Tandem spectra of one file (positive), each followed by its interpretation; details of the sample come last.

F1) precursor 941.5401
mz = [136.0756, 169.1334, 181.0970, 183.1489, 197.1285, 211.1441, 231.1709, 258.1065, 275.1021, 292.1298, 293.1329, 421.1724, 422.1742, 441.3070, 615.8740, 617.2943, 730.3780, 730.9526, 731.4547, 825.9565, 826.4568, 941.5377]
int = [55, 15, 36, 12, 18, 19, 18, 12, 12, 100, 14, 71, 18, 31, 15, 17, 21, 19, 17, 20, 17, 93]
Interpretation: Fragments with one fitting formula: 169.1334 C9H17N2O+, 136.0756 C8H10NO+. Elutes at 268 s.

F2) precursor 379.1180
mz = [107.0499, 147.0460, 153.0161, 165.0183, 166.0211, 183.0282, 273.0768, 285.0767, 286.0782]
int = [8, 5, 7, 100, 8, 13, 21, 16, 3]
annotation = ["", "", "", "C8H5O4+", "", "C8H7O5+ (C14H12O lost)", "", "", ""]
Interpretation: Ion C22H19O6+, likely [M+H]+ of C22H18O6; structure open. Class: Diarylheptanoids. This scan alone may not settle the call. Elutes at 325 s.

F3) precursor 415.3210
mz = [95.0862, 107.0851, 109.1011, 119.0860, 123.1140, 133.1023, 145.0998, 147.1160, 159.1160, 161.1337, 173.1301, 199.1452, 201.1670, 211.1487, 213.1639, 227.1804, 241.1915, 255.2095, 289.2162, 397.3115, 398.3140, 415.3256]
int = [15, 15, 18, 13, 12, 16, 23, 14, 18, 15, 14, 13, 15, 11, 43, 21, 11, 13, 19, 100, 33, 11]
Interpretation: The ion is C27H43O3+. This scan alone may not settle the call. Elutes at 315 s.

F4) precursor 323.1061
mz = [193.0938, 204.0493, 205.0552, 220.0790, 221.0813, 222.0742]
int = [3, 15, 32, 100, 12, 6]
annotation = ["", "", "C11H11NOS+•", "C12H14NOS+ (C3H5NO3 lost)", "", "C11H12NO4+ (C4H7NS lost)"]
Interpretation: Ion C15H19N2O4S+, likely [M+H]+ of C15H18N2O4S; structure open. Class: Carboxylic acids and derivatives. Elutes at 299 s.

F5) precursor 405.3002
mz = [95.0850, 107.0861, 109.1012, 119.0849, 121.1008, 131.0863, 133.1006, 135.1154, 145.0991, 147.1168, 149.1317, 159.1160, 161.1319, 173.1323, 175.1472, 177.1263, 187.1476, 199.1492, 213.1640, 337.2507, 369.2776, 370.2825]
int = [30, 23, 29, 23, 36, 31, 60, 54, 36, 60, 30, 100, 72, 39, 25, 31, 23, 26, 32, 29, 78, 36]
annotation = ["C7H11+", "C8H11+", "C8H13+", "C9H11+", "C9H13+", "", "C10H13+", "", "", "C11H15+", "C11H17+", "C12H15+", "C12H17+", "C13H17+", "C13H19+", "C12H17O+", "C14H19+", "", "C16H21+ (C9H20O4 lost)", "C24H33O+ (CH8O3 lost)", "C25H37O2+ (2 H2O lost)", ""]
Interpretation: [M+H]+ of C25H40O4; probably COC(=O)CCC(C)C1CCC2C3CC(=O)C4CC(O)CCC4(C)C3CCC12C or a near isomer. Class: Steroids and steroid derivatives. Elutes at 334 s.
Ranked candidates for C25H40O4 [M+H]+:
- COC(=O)CCC(C)C1CCC2C3C(=O)CC4CC(O)CCC4(C)C3CCC12C, p=0.24
- COC(=O)CCC(C)C1CCC2C3CC(=O)C4CC(O)CCC4(C)C3CCC12C, p=0.08
- something else, p=0.68

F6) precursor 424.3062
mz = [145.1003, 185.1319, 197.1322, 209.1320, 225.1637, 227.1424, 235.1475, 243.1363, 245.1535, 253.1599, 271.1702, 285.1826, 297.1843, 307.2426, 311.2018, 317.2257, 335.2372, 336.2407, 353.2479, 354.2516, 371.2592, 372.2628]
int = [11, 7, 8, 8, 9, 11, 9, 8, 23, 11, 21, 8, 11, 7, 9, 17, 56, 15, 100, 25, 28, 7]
annotation = ["C11H13+", "C14H17+", "C15H17+", "C16H17+", "C17H21+ (C7H21NO5 lost)", "C16H19O+ (C8H23NO4 lost)", "", "", "", "", "", "", "", "C23H31+ (CH11NO5 lost)", "", "", "C24H31O+ (H11NO4 lost)", "", "C24H33O2+ (H9NO3 lost)", "", "", ""]
Interpretation: [M+NH4]+ of C24H38O5; best candidate, uncertain: 7-Ketodeoxycholic acid, CC(CCC(=O)O)C1CCC2C3C(=O)CC4CC(O)CCC4(C)C3CC(O)C12C. Elutes at 295 s.
Ranked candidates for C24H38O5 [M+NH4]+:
- 7-Ketodeoxycholic acid, CC(CCC(=O)O)C1CCC2C3C(=O)CC4CC(O)CCC4(C)C3CC(O)C12C, p=0.65
- something else, p=0.35

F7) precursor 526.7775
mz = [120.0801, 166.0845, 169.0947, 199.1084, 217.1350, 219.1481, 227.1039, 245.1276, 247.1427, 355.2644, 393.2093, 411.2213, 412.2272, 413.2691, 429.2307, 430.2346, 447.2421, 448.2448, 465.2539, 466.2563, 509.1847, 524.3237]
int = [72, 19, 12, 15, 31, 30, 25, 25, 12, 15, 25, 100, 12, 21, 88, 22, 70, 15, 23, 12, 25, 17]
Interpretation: No annotation. Elutes at 270 s.

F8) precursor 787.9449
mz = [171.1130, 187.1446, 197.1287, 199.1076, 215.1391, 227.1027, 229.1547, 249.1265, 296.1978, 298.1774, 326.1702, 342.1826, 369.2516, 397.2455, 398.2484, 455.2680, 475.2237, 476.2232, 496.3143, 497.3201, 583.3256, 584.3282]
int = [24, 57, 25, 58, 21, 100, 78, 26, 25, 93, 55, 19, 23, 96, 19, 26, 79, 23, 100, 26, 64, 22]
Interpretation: Unknown. Elutes at 269 s.

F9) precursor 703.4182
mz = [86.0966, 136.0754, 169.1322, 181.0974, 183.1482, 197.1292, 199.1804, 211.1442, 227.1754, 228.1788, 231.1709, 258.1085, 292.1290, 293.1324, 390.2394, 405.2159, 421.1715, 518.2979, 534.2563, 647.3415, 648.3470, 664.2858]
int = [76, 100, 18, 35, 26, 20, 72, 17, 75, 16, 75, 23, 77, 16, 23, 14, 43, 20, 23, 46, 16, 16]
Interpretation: Fragments with one fitting formula: 136.0754 C8H10NO+, 86.0966 C5H12N+. Elutes at 281 s.

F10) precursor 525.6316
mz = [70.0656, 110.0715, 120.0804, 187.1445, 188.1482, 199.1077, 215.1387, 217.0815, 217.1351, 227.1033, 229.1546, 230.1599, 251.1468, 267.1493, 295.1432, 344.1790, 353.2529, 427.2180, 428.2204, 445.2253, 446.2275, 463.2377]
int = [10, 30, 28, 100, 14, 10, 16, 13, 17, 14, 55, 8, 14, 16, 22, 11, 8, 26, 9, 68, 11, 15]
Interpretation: Fragments with one fitting formula: 70.0656 C4H8N+. Elutes at 266 s.

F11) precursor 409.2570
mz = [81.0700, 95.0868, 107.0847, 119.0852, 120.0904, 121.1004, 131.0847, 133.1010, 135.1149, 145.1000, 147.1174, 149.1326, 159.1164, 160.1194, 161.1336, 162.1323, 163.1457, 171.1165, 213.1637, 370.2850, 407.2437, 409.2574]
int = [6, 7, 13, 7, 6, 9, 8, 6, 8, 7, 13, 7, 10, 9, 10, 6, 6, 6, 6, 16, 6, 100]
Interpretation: Fragments with one fitting formula: 171.1165 C13H15+, 159.1164 C12H15+, 149.1326 C11H17+, 145.1000 C11H13+, 133.1010 C10H13+, 131.0847 C10H11+, 121.1004 C9H13+, 119.0852 C9H11+, 107.0847 C8H11+, 81.0700 C6H9+. Elutes at 333 s.

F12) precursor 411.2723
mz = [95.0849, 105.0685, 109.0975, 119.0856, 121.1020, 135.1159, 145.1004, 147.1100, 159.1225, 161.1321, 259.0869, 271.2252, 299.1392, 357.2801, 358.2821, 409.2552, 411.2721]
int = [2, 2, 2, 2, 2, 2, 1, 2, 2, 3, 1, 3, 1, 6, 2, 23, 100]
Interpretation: Fragments with one fitting formula: 161.1321 C12H17+, 145.1004 C11H13+, 135.1159 C10H15+, 119.0856 C9H11+, 95.0849 C7H11+. Elutes at 335 s.

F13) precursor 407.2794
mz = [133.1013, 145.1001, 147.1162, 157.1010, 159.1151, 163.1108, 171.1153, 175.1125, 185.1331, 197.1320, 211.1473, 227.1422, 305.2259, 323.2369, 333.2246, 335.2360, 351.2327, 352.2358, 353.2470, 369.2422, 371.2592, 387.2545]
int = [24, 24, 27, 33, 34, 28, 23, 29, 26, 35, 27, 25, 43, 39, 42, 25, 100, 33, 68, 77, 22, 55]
annotation = ["C10H13+", "C11H13+", "C11H15+", "C12H13+", "", "C11H15O+", "C13H15+", "", "", "C15H17+", "C16H19+ (C8H20O5 lost)", "", "C23H29+ (CH10O5 lost)", "C23H31O+ (CH8O4 lost)", "", "C24H31O+ (H8O4 lost)", "", "", "C24H33O2+ (3 H2O lost)", "", "", ""]
Interpretation: The ion is C24H39O5+. Elutes at 279 s.

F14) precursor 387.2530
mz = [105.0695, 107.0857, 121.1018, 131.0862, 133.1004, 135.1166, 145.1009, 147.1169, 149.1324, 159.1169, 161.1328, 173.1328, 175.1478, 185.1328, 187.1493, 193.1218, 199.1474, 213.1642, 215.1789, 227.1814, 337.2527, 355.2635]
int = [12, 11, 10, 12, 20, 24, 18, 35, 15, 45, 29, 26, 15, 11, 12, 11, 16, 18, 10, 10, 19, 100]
annotation = ["C8H9+", "C8H11+", "C9H13+", "", "C10H13+", "C10H15+", "C11H13+", "C11H15+", "C11H17+", "C12H15+", "C12H17+", "C13H17+", "C13H19+", "C14H17+", "", "C12H17O2+ (C12H18O2 lost)", "C15H19+ (C9H16O4 lost)", "C16H21+ (C8H14O4 lost)", "C16H23+ (C8H12O4 lost)", "", "", ""]
Interpretation: The ion is C24H35O4+. Class: Steroids and steroid derivatives. Elutes at 287 s.

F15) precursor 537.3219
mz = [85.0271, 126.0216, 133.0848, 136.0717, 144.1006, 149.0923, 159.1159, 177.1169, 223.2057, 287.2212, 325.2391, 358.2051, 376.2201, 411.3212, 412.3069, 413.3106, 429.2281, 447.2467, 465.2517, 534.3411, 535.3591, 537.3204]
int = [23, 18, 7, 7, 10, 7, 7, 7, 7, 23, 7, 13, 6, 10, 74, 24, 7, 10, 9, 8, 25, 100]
annotation = ["", "C2H8NO3S+", "C6H13O3+", "", "C7H14NO2+", "C5H13N2O3+", "C12H15+", "", "C15H27O+", "C16H31O4+", "", "C18H32NO4S+ (C7H17NO4 lost)", "", "C23H43N2O4+ (C2H6O4S lost)", "C23H42NO5+ (C2H7NO3S lost)", "", "C22H37O6S+ (C3H12N2O2 lost)", "", "C22H41O8S+ (C3H8N2 lost)", "", "", "C25H49N2O8S+ (precursor)"]
Interpretation: Ion C25H49N2O8S+, likely [M+H]+ of C25H48N2O8S; structure open. This scan alone may not settle the call. Elutes at 277 s.
Ranked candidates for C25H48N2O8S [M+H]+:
- C[N+](C)(C)CC(CC(=O)[O-])OC(=O)CCCCCCCCCCCCCCC(=O)NCCS(=O)(=O)O (in silico), p=0.18
- something else, p=0.82

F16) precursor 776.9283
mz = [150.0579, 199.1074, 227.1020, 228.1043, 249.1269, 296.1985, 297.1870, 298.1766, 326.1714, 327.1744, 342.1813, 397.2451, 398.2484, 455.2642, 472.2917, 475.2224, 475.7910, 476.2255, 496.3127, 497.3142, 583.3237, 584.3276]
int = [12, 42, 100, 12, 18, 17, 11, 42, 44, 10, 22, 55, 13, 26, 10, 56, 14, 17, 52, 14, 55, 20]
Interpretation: Not annotated. Elutes at 269 s.

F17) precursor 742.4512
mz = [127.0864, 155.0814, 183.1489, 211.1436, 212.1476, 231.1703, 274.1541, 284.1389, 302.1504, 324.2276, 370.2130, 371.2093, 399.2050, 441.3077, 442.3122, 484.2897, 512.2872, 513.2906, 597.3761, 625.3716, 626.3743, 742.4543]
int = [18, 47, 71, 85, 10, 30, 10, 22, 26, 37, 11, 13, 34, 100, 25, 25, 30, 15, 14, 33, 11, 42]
annotation = ["C6H11N2O+", "C7H11N2O2+", "C10H19N2O+", "C11H19N2O2+", "", "C11H23N2O3+", "C15H20N3O2+", "C16H18N3O2+", "", "C17H30N3O3+", "", "", "C26H27N2O2+", "", "", "", "C27H38N5O5+", "", "", "", "", "C38H60N7O8+ (precursor)"]
Interpretation: [M+H]+ of C38H59N7O8; a weak lead is CCC(C)C(NC(=O)C(NC(=O)C1CCCN1C(=O)C(Cc1ccccc1)NC(=O)C1CCCN1C(=O)CN)C(C)CC)C(=O)NC(C(=O)O)C(C)C or something close to it. Class: Polypeptides. Elutes at 258 s.
Ranked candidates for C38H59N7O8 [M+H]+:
- CCC(C)C(NC(=O)C(NC(=O)C1CCCN1C(=O)C(Cc1ccccc1)NC(=O)C1CCCN1C(=O)CN)C(C)CC)C(=O)NC(C(=O)O)C(C)C, p=0.42
- CCC(C)C(NC(=O)C1CCCN1C(=O)C(Cc1ccccc1)NC(=O)C1CCCN1C(=O)CN)C(=O)NC(CC(C)C)C(=O)NC(C(=O)O)C(C)C, p=0.12
- something else, p=0.46

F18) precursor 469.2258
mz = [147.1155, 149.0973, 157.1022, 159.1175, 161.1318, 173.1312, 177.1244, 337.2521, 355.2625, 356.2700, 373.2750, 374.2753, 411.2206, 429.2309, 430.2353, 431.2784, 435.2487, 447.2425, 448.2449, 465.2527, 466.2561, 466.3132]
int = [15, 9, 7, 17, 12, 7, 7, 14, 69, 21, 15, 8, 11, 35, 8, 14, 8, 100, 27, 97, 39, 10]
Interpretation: Fragments with one fitting formula: 173.1312 C13H17+, 161.1318 C12H17+, 147.1155 C11H15+. Elutes at 291 s.

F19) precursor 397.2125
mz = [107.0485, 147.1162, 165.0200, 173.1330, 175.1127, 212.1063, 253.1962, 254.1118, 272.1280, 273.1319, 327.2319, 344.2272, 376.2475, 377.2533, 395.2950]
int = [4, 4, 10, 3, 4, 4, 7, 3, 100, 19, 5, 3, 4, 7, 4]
annotation = ["C7H7O+", "", "", "", "", "C14H14NO+ (C9H15NO3 lost)", "", "", "C16H18NO3+ (C7H11NO lost)", "", "", "", "", "", ""]
Interpretation: Ion C23H29N2O4+, likely [M+H]+ of C23H28N2O4; structure open. This scan alone may not settle the call. Elutes at 286 s.

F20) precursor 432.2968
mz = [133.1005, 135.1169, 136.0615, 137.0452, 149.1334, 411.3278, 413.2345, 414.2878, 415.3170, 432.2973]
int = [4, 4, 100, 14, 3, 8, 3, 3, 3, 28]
annotation = ["", "C10H15+", "C5H6N5+", "C5H5N4O+", "", "", "", "", "", "C23H38N5O3+ (precursor)"]
Interpretation: Ion C23H38N5O3+, likely [M+H]+ of C23H37N5O3; structure open. Elutes at 322 s.
Ranked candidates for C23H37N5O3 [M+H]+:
- O=C(O)CCCCCCCCCCCCCCCCC(=O)Nc1ncnc2nc[nH]c12 (in silico), p=0.15
- something else, p=0.85

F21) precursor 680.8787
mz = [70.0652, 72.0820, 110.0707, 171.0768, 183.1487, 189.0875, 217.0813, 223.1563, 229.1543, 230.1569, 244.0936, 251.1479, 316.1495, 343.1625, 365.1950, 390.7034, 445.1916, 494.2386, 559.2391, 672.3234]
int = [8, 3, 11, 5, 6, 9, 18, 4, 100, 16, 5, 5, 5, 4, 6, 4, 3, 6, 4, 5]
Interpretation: Fragments with one fitting formula: 110.0707 C5H8N3+, 70.0652 C4H8N+. Elutes at 258 s.

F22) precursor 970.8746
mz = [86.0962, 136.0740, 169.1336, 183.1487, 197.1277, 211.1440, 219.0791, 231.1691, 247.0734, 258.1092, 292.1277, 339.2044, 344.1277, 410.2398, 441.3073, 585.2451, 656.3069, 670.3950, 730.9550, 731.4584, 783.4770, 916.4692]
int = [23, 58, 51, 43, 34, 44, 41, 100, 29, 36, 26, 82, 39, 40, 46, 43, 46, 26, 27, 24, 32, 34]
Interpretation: Fragments with one fitting formula: 169.1336 C9H17N2O+, 86.0962 C5H12N+. Elutes at 311 s.

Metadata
Organism or sample type: Mus musculus
Mass spectrometer: impact
Study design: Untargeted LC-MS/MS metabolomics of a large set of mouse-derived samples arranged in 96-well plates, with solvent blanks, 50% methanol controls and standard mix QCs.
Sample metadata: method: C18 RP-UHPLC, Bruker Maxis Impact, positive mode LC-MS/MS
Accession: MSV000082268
